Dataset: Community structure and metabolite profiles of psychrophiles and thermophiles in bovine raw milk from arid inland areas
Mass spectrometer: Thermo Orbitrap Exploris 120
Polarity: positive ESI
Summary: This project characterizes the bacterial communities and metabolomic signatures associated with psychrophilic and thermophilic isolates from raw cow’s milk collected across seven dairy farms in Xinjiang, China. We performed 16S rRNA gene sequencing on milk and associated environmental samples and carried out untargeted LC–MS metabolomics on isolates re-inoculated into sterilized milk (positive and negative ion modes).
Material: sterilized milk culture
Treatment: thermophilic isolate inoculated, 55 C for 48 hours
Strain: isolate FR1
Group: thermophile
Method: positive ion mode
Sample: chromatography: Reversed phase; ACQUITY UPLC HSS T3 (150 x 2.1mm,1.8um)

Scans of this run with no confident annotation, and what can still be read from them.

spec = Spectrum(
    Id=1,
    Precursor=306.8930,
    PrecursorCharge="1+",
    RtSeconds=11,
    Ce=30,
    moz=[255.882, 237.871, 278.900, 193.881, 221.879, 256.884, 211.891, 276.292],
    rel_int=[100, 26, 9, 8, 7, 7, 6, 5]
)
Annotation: Reads as inorganic or metal-containing ion. Estimated probability 0.80.

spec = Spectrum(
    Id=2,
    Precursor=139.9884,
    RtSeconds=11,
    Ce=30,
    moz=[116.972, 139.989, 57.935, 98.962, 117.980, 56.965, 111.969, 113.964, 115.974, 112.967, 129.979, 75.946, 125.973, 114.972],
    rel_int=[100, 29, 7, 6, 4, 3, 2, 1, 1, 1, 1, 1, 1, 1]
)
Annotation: Reads as inorganic or metal-containing ion. Estimated probability 0.80.

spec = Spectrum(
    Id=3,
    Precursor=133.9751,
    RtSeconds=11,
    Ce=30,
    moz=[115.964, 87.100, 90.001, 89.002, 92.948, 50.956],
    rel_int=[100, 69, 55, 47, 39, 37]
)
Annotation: Reads as inorganic or metal-containing ion. A better scan would help confirm this. Estimated probability 0.78.

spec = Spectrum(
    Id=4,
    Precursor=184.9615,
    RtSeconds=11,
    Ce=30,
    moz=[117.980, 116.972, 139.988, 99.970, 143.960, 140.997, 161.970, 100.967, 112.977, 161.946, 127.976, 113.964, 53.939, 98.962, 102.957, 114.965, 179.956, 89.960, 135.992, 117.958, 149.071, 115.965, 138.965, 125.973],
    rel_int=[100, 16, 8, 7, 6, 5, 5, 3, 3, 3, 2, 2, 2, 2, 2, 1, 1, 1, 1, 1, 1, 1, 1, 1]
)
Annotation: Reads as inorganic or metal-containing ion. Estimated probability 0.80. The spectrum may be mixed.

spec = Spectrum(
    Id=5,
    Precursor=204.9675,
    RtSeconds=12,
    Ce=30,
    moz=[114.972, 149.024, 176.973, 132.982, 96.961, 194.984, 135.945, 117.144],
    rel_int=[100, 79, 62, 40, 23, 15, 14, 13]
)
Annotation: Reads as inorganic or metal-containing ion. Estimated probability 0.80.

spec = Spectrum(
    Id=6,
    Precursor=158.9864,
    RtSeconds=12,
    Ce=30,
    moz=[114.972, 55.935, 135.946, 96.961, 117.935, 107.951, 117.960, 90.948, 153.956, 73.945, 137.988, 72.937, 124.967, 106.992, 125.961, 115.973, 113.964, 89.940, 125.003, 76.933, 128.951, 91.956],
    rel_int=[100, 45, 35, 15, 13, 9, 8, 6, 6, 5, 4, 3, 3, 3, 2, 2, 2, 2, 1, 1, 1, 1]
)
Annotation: Probably not a sample metabolite as such: chromium adduct ion, CrC3H6N3Na+. Estimated probability 0.74. The spectrum may be mixed.

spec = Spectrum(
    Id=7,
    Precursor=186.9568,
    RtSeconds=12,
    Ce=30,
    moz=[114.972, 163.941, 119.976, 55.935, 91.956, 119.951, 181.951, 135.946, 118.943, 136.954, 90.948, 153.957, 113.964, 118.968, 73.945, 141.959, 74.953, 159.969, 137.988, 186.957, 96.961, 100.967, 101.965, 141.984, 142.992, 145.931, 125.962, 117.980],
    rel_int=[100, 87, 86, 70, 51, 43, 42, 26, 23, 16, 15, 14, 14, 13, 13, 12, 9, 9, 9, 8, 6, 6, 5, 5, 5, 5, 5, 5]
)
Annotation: Reads as inorganic or metal-containing ion. Estimated probability 0.80.

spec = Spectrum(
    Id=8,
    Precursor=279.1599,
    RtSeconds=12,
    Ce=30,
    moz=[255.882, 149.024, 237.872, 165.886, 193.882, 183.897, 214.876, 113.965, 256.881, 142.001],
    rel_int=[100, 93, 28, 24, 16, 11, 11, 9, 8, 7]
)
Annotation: Best ion formula, uncertain: C16H23O4+. Some main peaks are unassigned, so the spectrum may be mixed. The spectrum may be mixed.

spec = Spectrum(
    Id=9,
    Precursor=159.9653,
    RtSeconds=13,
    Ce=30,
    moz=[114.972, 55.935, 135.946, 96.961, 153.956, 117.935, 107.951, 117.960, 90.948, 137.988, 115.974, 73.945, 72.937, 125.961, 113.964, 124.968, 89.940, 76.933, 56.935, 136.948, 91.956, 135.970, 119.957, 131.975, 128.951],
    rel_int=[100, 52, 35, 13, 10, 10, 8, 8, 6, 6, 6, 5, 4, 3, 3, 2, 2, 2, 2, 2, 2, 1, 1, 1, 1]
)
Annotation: Reads as inorganic or metal-containing ion. Estimated probability 0.80. The spectrum may be mixed.

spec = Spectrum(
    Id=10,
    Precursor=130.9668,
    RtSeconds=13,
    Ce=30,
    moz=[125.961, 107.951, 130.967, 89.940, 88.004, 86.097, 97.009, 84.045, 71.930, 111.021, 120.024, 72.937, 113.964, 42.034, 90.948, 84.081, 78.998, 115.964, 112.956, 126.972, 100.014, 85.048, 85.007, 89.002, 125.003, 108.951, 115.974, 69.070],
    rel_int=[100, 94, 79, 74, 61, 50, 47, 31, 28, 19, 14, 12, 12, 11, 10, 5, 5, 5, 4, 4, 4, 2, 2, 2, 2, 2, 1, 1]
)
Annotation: Probably not a sample metabolite as such: iron adduct ion, FeC2H5NO2+. Estimated probability 0.97.

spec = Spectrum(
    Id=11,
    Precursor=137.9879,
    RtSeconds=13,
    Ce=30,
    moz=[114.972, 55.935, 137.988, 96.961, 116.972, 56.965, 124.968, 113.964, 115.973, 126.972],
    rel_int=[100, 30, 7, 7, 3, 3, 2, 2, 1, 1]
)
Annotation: Reads as inorganic or metal-containing ion. Estimated probability 0.80.

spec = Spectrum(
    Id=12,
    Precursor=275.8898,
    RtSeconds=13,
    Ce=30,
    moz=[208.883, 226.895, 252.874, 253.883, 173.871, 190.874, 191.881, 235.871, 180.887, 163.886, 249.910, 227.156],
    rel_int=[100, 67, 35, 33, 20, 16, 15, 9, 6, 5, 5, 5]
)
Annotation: Reads as inorganic or metal-containing ion. Estimated probability 0.80.

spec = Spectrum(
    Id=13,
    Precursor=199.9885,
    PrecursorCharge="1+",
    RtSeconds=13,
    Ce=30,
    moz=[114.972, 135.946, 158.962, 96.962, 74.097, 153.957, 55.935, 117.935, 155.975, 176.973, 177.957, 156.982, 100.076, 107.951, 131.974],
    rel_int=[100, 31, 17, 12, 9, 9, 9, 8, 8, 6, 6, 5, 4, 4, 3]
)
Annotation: Reads as inorganic or metal-containing ion. Estimated probability 0.80.

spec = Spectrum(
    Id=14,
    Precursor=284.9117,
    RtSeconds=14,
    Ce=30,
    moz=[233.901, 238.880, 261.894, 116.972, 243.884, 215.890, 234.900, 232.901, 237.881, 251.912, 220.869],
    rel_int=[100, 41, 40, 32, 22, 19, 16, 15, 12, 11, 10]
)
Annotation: Reads as inorganic or metal-containing ion. Estimated probability 0.80.

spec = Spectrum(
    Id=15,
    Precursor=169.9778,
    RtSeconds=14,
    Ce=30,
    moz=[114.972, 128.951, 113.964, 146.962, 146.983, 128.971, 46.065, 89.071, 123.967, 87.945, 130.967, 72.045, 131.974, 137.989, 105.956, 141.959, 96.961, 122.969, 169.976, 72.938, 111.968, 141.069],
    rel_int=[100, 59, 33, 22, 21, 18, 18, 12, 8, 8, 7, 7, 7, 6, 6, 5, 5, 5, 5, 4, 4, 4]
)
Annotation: Reads as inorganic or metal-containing ion. Estimated probability 0.80. The spectrum may be mixed.

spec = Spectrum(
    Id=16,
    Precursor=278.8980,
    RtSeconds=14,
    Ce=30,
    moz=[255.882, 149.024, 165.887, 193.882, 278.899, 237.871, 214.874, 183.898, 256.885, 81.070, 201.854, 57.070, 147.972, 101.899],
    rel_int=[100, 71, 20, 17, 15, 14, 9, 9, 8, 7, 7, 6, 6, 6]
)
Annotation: Reads as inorganic or metal-containing ion. Estimated probability 0.80. The spectrum may be mixed.

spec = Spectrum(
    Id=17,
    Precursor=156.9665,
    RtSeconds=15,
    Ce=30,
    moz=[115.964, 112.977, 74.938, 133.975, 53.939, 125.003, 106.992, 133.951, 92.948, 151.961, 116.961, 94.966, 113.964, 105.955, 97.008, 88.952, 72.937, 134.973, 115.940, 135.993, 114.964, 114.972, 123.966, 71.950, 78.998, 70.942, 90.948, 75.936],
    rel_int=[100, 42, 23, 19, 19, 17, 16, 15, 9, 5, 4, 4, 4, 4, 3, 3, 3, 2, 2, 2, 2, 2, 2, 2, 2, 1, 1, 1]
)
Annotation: Reads as inorganic or metal-containing ion. Estimated probability 0.80.

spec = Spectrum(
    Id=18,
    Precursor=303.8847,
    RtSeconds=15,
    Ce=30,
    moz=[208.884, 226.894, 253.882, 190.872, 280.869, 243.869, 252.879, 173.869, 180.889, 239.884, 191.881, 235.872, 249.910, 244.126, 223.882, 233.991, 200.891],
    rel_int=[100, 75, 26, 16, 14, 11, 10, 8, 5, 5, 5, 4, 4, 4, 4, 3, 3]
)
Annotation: Reads as inorganic or metal-containing ion. Estimated probability 0.80.

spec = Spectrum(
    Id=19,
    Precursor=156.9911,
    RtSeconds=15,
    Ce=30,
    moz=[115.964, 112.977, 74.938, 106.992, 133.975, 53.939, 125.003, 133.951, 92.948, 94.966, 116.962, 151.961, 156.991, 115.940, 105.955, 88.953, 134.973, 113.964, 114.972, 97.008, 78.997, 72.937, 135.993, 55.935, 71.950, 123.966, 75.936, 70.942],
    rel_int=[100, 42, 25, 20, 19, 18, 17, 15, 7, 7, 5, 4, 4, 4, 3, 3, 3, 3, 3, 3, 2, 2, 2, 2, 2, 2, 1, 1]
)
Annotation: Reads as inorganic or metal-containing ion. A better scan would help confirm this. Estimated probability 0.78. The spectrum may be mixed.
